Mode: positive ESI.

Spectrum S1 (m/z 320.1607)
70.0660; 84% "C4H8N+"
86.0972; 5% "C5H12N+"
116.0710; 4%
120.0813; 10% "C8H10N+"
127.0872; 100% "C6H11N2O+"
128.0711; 2%
155.0820; 42% "C7H11N2O2+"
166.0868; 3%
188.0712; 2%
263.1399; 12% "C14H19N2O3+"
320.1614; 5% "C16H22N3O4+ precursor"
Which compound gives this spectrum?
[M+H]+ of C16H21N3O4; a weak lead is Gly-Phe-Pro, NCC(=O)NC(Cc1ccccc1)C(=O)N1CCCC1C(=O)O or something close to it. tR 166 s.
Ranked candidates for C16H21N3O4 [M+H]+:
  Gly-Phe-Pro, NCC(=O)NC(Cc1ccccc1)C(=O)N1CCCC1C(=O)O (0.34)
  Gly-Pro-Phe, NCC(=O)N1CCCC1C(=O)NC(Cc1ccccc1)C(=O)O (0.15)
  something else (0.51)

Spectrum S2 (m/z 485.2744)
70.0661; 100% "C4H8N+"
72.0817; 17% "C4H10N+"
84.0454; 5% "C4H6NO+"
84.0818; 4%
86.0973; 11% "C5H12N+"
101.0720; 2%
110.0719; 4%
118.0869; 3%
127.0871; 13% "C6H11N2O+"
129.1027; 17% "C6H13N2O+"
155.0820; 63% "C7H11N2O2+"
157.0971; 7% "C7H13N2O2+"
172.1087; 2%
175.1081; 9% "C7H15N2O3+"
212.1035; 9% "C9H14N3O3+"
226.1561; 4% "C11H20N3O2+"
230.1132; 3%
232.1294; 6% "C9H18N3O4+"
244.1300; 5% "C10H18N3O4+"
254.1509; 14% "C12H20N3O3+"
283.1767; 3%
329.1830; 91% "C14H25N4O5+"
What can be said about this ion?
Best ion formula, uncertain: C21H37N6O7+. This scan alone may not settle the call. tR 167 s.

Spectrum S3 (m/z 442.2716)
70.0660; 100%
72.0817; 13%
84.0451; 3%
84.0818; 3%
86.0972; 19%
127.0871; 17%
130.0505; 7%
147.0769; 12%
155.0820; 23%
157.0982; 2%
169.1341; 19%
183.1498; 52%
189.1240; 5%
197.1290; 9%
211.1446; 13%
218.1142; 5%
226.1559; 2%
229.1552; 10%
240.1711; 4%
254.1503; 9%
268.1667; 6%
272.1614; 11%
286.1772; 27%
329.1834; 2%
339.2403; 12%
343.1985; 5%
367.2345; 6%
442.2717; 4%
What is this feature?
Tentative formulas, best first: C25H36N3O4+ 0.73. If right, neutral C25H35N3O4, [M+H]+. Assuming C25H36N3O4+: fragments: 286.1772 C13H24N3O4+, 272.1614 C12H22N3O4+, 268.1667 C13H22N3O3+, 254.1503 C12H20N3O3+, 240.1711 C12H22N3O2+, 229.1552 C11H21N2O3+, 218.1142 C8H16N3O4+, 211.1446 C11H19N2O2+, 197.1290 C10H17N2O2+, 189.1240 C8H17N2O3+, 183.1498 C10H19N2O+, 169.1341 C9H17N2O+, 155.0820 C7H11N2O2+, 147.0769 C5H11N2O3+, 130.0505 C5H8NO3+, 127.0871 C6H11N2O+, 86.0972 C5H12N+, 72.0817 C4H10N+, 70.0660 C4H8N+. tR 167 s.

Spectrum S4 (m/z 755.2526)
70.0661; 100% "C4H8N+"
72.0819; 5% "C4H10N+"
84.0454; 8% "C4H6NO+"
86.0609; 22% "C4H8NO+"
86.0973; 19% "C5H12N+"
116.0710; 6% "C5H10NO2+"
139.0871; 25%
140.0113; 7% "C2H7NO4P+"
143.0821; 6% "C6H11N2O2+"
157.0979; 5% "C7H13N2O2+"
167.0819; 31%
171.0770; 16%
175.1198; 10% "C6H15N4O2+"
181.0617; 5% "C8H9N2O3+"
183.1135; 6%
199.1085; 15%
209.0560; 5%
227.0675; 7% "C9H11N2O5+"
227.1031; 26%
229.1193; 13% "C10H17N2O4+"
250.1186; 8%
254.1148; 6% "C11H16N3O4+"
278.1139; 7% "C13H16N3O4+"
296.1244; 40% "C13H18N3O5+"
344.1826; 16% "C15H26N3O6+"
365.1479; 11%
393.1412; 5%
413.2025; 11% "C17H33O11+"
Best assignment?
Best ion formula, uncertain: C27H44N6O17P+. tR 168 s.

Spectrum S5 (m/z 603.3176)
70.0661; 94% "C4H8N+"
72.0817; 9% "C4H10N+"
84.0453; 2%
86.0610; 4% "C4H8NO+"
86.0972; 6% "C5H12N+"
98.0609; 4%
126.0554; 2%
127.0873; 3%
129.1029; 3%
130.0505; 11% "C5H8NO3+"
136.0762; 30% "C8H10NO+"
147.0770; 40% "C5H11N2O3+"
169.1341; 28% "C9H17N2O+"
171.0768; 3%
197.1293; 21% "C10H17N2O2+"
227.1034; 10% "C10H15N2O4+"
233.1289; 10% "C13H17N2O2+"
244.1300; 100% "C10H18N3O4+"
261.1237; 5% "C14H17N2O3+"
318.1305; 2%
407.1933; 3%
Which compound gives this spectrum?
[M+H]+ of C29H42N6O8; probably CC(C)C(N)C(=O)N1CCCC1C(=O)NC(Cc1ccc(O)cc1)C(=O)N1CCCC1C(=O)NC(CCC(N)=O)C(=O)O or a near isomer. Likely class: Polypeptides. tR 169 s.
Ranked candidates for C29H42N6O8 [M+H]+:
  CC(C)C(N)C(=O)N1CCCC1C(=O)NC(Cc1ccc(O)cc1)C(=O)N1CCCC1C(=O)NC(CCC(N)=O)C(=O)O (0.78)
  something else (0.22)

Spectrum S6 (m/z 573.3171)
60.0566; 5%
70.0661; 100% "C4H8N+"
72.0817; 10% "C4H10N+"
86.0973; 3%
98.0608; 4% "C5H8NO+"
112.0876; 39% "C5H10N3+"
113.0716; 3%
115.0871; 5% "C5H11N2O+"
116.0713; 11% "C5H10NO2+"
120.0815; 10% "C8H10N+"
127.0872; 21% "C6H11N2O+"
140.0824; 10% "C6H10N3O+"
152.0824; 3%
154.0979; 9% "C7H12N3O+"
155.0820; 30% "C7H11N2O2+"
157.1089; 23% "C6H13N4O+"
169.1090; 63% "C7H13N4O+"
186.1358; 4% "C7H16N5O+"
187.1081; 9% "C8H15N2O3+"
188.1120; 5%
197.1040; 28% "C8H13N4O2+"
214.1312; 4% "C8H16N5O2+"
217.1342; 17% "C13H17N2O+"
245.1291; 4% "C14H17N2O2+"
263.1403; 4%
413.2313; 3%
476.2627; 3%
573.3162; 21% "C27H41N8O6+ precursor"
Annotation?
[M+H]+ of C27H40N8O6; a weak lead is NC(N)=NCCCC(N)C(=O)NCC(=O)N1CCCC1C(=O)NC(Cc1ccccc1)C(=O)N1CCCC1C(=O)O or something close to it. tR 170 s.
Ranked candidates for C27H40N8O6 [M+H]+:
  NC(N)=NCCCC(N)C(=O)NCC(=O)N1CCCC1C(=O)NC(Cc1ccccc1)C(=O)N1CCCC1C(=O)O (0.14)
  something else (0.86)

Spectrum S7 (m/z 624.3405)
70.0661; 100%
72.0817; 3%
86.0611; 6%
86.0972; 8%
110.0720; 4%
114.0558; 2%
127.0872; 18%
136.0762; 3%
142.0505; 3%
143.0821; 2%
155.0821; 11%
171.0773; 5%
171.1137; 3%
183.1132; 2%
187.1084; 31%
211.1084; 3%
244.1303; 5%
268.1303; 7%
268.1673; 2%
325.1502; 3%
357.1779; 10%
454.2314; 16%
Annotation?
By mass alone: 171.0773 C7H11N2O3+, 155.0821 C7H11N2O2+, 127.0872 C6H11N2O+, 86.0972 C5H12N+. tR 171 s.

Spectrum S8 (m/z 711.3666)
70.0661; 100% "C4H8N+"
72.0817; 3%
74.0611; 3%
86.0610; 10% "C4H8NO+"
86.0973; 6% "C5H12N+"
114.0555; 2%
127.0872; 12% "C6H11N2O+"
129.1031; 3%
138.0555; 6% "C7H8NO2+"
142.0504; 2%
147.0773; 4% "C5H11N2O3+"
155.0820; 7% "C7H11N2O2+"
159.0767; 2%
171.0769; 9% "C7H11N2O3+"
183.1500; 12% "C10H19N2O+"
211.1082; 4%
211.1450; 4%
244.1302; 18% "C10H18N3O4+"
256.1301; 3%
268.1295; 7% "C12H18N3O4+"
286.1777; 5%
353.2210; 4%
553.2982; 3%
Annotation?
C31H51N8O11+; most likely C31H50N8O11 as [M+H]+. No structure assigned. tR 172 s.

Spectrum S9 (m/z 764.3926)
70.0661; 100% "C4H8N+"
84.0817; 5% "C5H10N+"
86.0608; 14% "C4H8NO+"
86.0972; 5% "C5H12N+"
115.0875; 3%
127.0872; 72% "C6H11N2O+"
129.1028; 3%
139.0874; 4%
143.0820; 6% "C6H11N2O2+"
147.0772; 3%
155.0821; 46% "C7H11N2O2+"
169.1343; 12% "C9H17N2O+"
171.0773; 4% "C7H11N2O3+"
181.1341; 5% "C10H17N2O+"
187.1081; 5% "C8H15N2O3+"
197.1291; 3%
203.1034; 7% "C8H15N2O4+"
206.1296; 3%
212.1037; 4% "C9H14N3O3+"
226.1543; 2%
234.1242; 8% "C12H16N3O2+"
242.1164; 3%
252.1344; 9% "C12H18N3O3+"
254.1509; 3%
260.1247; 13% "C10H18N3O5+"
309.1574; 5%
323.2082; 3%
495.1543; 2%
Identity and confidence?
Best ion formula, uncertain: C34H54N9O11+. tR 173 s.

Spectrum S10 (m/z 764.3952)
70.0661; 100% "C4H8N+"
72.0819; 4%
84.0819; 8% "C5H10N+"
86.0613; 9% "C4H8NO+"
86.0974; 4%
126.0560; 3%
127.0873; 82% "C6H11N2O+"
129.1035; 3%
155.0820; 57% "C7H11N2O2+"
167.0827; 3%
167.1183; 3%
169.1342; 21% "C9H17N2O+"
171.0767; 5% "C7H11N2O3+"
181.1347; 7% "C10H17N2O+"
187.1089; 7% "C8H15N2O3+"
195.1146; 3%
203.1039; 5%
206.1299; 3%
209.1300; 3%
212.1042; 4%
234.1249; 4% "C12H16N3O2+"
242.1143; 4%
252.1343; 11% "C10H16N6O2+•"
254.1523; 5%
260.1248; 12% "C10H18N3O5+"
309.1578; 4%
456.2491; 3%
560.6801; 3%
Best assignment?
Best ion formula, uncertain: C34H54N9O11+. tR 174 s.

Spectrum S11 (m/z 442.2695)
70.0660; 100% "C4H8N+"
72.0817; 8% "C4H10N+"
86.0973; 7% "C5H12N+"
127.0871; 12% "C6H11N2O+"
143.1184; 6% "C7H15N2O+"
155.0820; 26% "C7H11N2O2+"
169.1341; 33% "C9H17N2O+"
171.1135; 2%
175.1083; 5% "C7H15N2O3+"
197.1291; 12% "C10H17N2O2+"
226.1558; 3%
254.1505; 5% "C12H20N3O3+"
268.1663; 3%
272.1613; 63% "C12H22N3O4+"
329.1827; 4% "C14H25N4O5+"
339.2393; 5% "C17H31N4O3+"
367.2352; 3%
What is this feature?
[M+H]+ of C20H35N5O6; a weak lead is CCC(C)C(N)C(=O)N1CCCC1C(=O)NCC(=O)NC(C(=O)NCC(=O)O)C(C)C or something close to it. tR 174 s.

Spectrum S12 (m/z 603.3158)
70.0660; 77% "C4H8N+"
72.0816; 6% "C4H10N+"
98.0608; 4%
130.0504; 10% "C5H8NO3+"
136.0761; 24% "C8H10NO+"
147.0769; 40% "C5H11N2O3+"
169.1340; 24% "C9H17N2O+"
197.1291; 19% "C10H17N2O2+"
227.1032; 10% "C10H15N2O4+"
233.1290; 8% "C13H17N2O2+"
244.1299; 100% "C10H18N3O4+"
261.1240; 5% "C14H17N2O3+"
360.1923; 2%
407.1937; 3%
What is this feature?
[M+H]+ of C29H42N6O8; probably CC(C)C(N)C(=O)N1CCCC1C(=O)NC(Cc1ccc(O)cc1)C(=O)N1CCCC1C(=O)NC(CCC(N)=O)C(=O)O or a near isomer. tR 175 s.
Ranked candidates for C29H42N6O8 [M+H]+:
  CC(C)C(N)C(=O)N1CCCC1C(=O)NC(Cc1ccc(O)cc1)C(=O)N1CCCC1C(=O)NC(CCC(N)=O)C(=O)O (0.79)
  something else (0.21)

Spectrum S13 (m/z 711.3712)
70.0660; 100% "C4H8N+"
74.0610; 2%
86.0609; 8% "C4H8NO+"
86.0970; 5% "C5H12N+"
114.0559; 3%
127.0871; 11% "C6H11N2O+"
142.0504; 3%
155.0822; 9% "C7H11N2O2+"
159.0770; 3%
171.0769; 8% "C7H11N2O3+"
183.0773; 2%
183.1136; 2%
183.1498; 12% "C10H19N2O+"
187.1078; 2%
211.1082; 4% "C10H15N2O3+"
211.1448; 6% "C11H19N2O2+"
238.1189; 3%
244.1297; 4% "C10H18N3O4+"
256.1301; 3%
268.1300; 6% "C12H18N3O4+"
286.1768; 5% "C13H24N3O4+"
353.2201; 3%
553.2997; 5% "C25H41N6O8+"
Identity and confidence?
C31H51N8O11+; most likely C31H50N8O11 as [M+H]+. No structure assigned. tR 175 s.

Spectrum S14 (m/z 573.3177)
60.0566; 5%
70.0661; 100% "C4H8N+"
72.0817; 5% "C4H10N+"
86.0609; 4% "C4H8NO+"
86.0972; 5% "C5H12N+"
98.0607; 3%
112.0876; 33% "C5H10N3+"
115.0872; 5% "C5H11N2O+"
116.0712; 10% "C5H10NO2+"
120.0813; 8% "C8H10N+"
127.0871; 21% "C6H11N2O+"
140.0823; 9% "C6H10N3O+"
154.0980; 9% "C7H12N3O+"
155.0820; 31% "C7H11N2O2+"
157.1089; 18% "C6H13N4O+"
169.1089; 56% "C7H13N4O+"
171.0773; 4% "C7H11N2O3+"
187.1083; 3%
197.1040; 26% "C8H13N4O2+"
214.1312; 3%
217.1343; 15% "C13H17N2O+"
245.1290; 4%
247.1119; 8%
263.1393; 3%
413.2310; 4%
417.1797; 3%
476.2649; 3%
573.3163; 18% "C27H41N8O6+ precursor"
Annotation?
[M+H]+ of C27H40N8O6; a weak lead is NC(N)=NCCCC(N)C(=O)NCC(=O)N1CCCC1C(=O)NC(Cc1ccccc1)C(=O)N1CCCC1C(=O)O or something close to it. Likely class: Polypeptides. tR 176 s.
Ranked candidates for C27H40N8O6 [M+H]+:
  NC(N)=NCCCC(N)C(=O)NCC(=O)N1CCCC1C(=O)NC(Cc1ccccc1)C(=O)N1CCCC1C(=O)O (0.14)
  something else (0.86)

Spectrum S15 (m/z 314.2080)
56.0505; 8% "C3H6N+"
58.0660; 4%
69.0708; 5% "C5H9+"
70.0660; 56% "C4H8N+"
72.0817; 9% "C4H10N+"
84.0816; 6% "C5H10N+"
86.0973; 34% "C5H12N+"
98.0972; 17% "C6H12N+"
110.0720; 2%
112.1127; 24% "C7H14N+"
118.0869; 2%
120.0815; 2%
129.1026; 3%
141.1391; 6% "C8H17N2+"
154.1598; 3%
155.1183; 54% "C8H15N2O+"
169.1341; 27% "C9H17N2O+"
183.1137; 3%
197.0923; 3%
197.1291; 27% "C10H17N2O2+"
201.1240; 100% "C9H17N2O3+"
215.1396; 24% "C10H19N2O3+"
314.2073; 9% "C15H28N3O4+ precursor"
What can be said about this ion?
Best ion formula, uncertain: C15H28N3O4+. tR 176 s.

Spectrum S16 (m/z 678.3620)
60.0567; 8%
70.0661; 100% "C4H8N+"
72.0817; 9% "C4H10N+"
84.0453; 6% "C4H6NO+"
84.0816; 7% "C5H10N+"
86.0608; 57% "C4H8NO+"
86.0972; 16% "C5H12N+"
112.0875; 27% "C5H10N3+"
115.0875; 9% "C5H11N2O+"
120.0814; 6% "C8H10N+"
127.0874; 19% "C6H11N2O+"
129.1026; 9% "C6H13N2O+"
136.0759; 25% "C8H10NO+"
140.0820; 7% "C6H10N3O+"
143.0822; 16% "C6H11N2O2+"
154.0981; 13% "C7H12N3O+"
155.0821; 19% "C7H11N2O2+"
157.1091; 15% "C6H13N4O+"
169.1091; 56% "C7H13N4O+"
171.0766; 32% "C7H11N2O3+"
171.1142; 5%
187.1093; 5% "C8H15N2O3+"
189.0882; 8%
189.1242; 7% "C8H17N2O3+"
197.1040; 43% "C8H13N4O2+"
230.1148; 9% "C9H16N3O4+"
302.1714; 17% "C13H24N3O5+"
349.1990; 5%
Which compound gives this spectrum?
Best ion formula, uncertain: C30H48N9O9+. tR 178 s.
Ranked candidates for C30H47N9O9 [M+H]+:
  CC(C)CC(NC(=O)CNC(=O)C1CC(O)CN1C(=O)C(Cc1ccc(O)cc1)NC(=O)CNC(=O)C(N)CCCNC(=N)N)C(=O)O (in silico) (0.11)
  something else (0.89)

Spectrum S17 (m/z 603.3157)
70.0660; 79% "C4H8N+"
72.0816; 6% "C4H10N+"
98.0608; 4%
126.0555; 2%
130.0504; 10% "C5H8NO3+"
136.0761; 24% "C8H10NO+"
147.0769; 39% "C5H11N2O3+"
169.1340; 24% "C9H17N2O+"
197.1291; 20% "C10H17N2O2+"
227.1032; 9% "C10H15N2O4+"
233.1290; 9% "C13H17N2O2+"
244.1299; 100% "C10H18N3O4+"
261.1240; 5% "C14H17N2O3+"
360.1923; 2%
407.1937; 4%
What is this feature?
[M+H]+ of C29H42N6O8; probably CC(C)C(N)C(=O)N1CCCC1C(=O)NC(Cc1ccc(O)cc1)C(=O)N1CCCC1C(=O)NC(CCC(N)=O)C(=O)O or a near isomer. tR 180 s.
Ranked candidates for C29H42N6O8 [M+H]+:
  CC(C)C(N)C(=O)N1CCCC1C(=O)NC(Cc1ccc(O)cc1)C(=O)N1CCCC1C(=O)NC(CCC(N)=O)C(=O)O (0.79)
  something else (0.21)

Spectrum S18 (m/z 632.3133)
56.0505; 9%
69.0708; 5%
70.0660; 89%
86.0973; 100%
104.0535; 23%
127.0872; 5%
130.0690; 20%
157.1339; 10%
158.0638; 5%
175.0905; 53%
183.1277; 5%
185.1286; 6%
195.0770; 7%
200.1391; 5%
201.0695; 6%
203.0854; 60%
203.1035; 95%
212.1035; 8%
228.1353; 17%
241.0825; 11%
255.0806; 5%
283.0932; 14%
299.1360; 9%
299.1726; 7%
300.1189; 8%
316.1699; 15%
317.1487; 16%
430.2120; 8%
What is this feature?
By mass alone: 157.1339 C8H17N2O+, 127.0872 C6H11N2O+, 86.0973 C5H12N+, 70.0660 C4H8N+, 69.0708 C5H9+. tR 180 s.

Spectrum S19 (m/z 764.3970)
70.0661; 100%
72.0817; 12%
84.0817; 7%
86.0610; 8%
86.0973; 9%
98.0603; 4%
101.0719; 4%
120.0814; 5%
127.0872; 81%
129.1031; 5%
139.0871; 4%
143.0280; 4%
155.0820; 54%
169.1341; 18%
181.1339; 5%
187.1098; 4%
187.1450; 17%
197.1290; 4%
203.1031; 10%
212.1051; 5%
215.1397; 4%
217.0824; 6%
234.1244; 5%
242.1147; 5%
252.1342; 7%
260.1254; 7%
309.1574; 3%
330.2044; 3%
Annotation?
By mass alone: 169.1341 C9H17N2O+, 155.0820 C7H11N2O2+, 127.0872 C6H11N2O+, 120.0814 C8H10N+, 86.0973 C5H12N+, 86.0610 C4H8NO+, 84.0817 C5H10N+. tR 181 s.

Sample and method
Organism: Bifidobacterium longum
Acquired on: Q Exactive
Study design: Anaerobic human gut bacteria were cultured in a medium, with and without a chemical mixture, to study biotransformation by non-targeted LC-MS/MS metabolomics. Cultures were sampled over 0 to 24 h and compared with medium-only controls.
Sample: strain: ATCC 15697; method: C18 reverse phase, positive ESI, Q Exactive; extract: methanol-water 1:1; treatment: chemical mixture added; time: 24 h
Dataset: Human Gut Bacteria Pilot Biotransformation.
Keywords: biotransformation, hamburger
Repository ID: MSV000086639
